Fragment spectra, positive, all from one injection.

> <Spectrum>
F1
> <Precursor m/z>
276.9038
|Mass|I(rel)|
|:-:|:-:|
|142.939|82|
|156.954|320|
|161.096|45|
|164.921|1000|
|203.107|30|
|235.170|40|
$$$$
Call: Likely inorganic or metal-containing ion. Estimated probability 0.80. tR 0.8 min.

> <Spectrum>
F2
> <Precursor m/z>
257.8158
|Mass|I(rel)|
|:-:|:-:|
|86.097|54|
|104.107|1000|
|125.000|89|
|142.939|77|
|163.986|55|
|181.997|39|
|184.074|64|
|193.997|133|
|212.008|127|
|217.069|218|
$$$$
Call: Formula: undetermined. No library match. tR 0.7 min.

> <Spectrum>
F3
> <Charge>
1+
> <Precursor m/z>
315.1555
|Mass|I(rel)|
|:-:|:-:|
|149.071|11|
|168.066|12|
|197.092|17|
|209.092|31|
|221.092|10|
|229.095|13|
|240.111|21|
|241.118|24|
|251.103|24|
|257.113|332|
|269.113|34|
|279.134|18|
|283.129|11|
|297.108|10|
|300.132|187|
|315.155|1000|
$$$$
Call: C14H23N2O6+; most likely C14H22N2O6 as [M+H]+. No structure assigned. Estimated probability 0.87. tR 1.1 min.
Annotated peaks: 315.155 = C14H23N2O6+ (precursor) | 300.132 = C13H20N2O6+• | 279.134 = C14H19N2O4+ | 269.113 = C12H17N2O5+ | 257.113 = C11H17N2O5+ | 251.103 = C12H15N2O4+ | 241.118 = C11H17N2O4+ | 209.092 = C10H13N2O3+ | 197.092 = C9H13N2O3+

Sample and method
Source given for the study: environmental samples
Mass spectrometer: Q Exactive
This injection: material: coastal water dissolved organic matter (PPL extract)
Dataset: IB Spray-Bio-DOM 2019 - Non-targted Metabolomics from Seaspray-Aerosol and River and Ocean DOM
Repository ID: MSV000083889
